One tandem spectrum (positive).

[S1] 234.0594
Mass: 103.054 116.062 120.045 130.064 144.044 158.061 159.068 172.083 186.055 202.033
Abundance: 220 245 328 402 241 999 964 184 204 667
Mass differences fit CH4O to 202.033, CH4S to 186.055. Formula: undetermined. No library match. It comes off at 238 s.

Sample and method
Source: Pseudomonas aeruginosa
Mass spectrometer: maXis
Run details: treatment: no bicarbonate (control); strain: PAO1
Dataset: Bicarbonate and Pseudomonas 3D
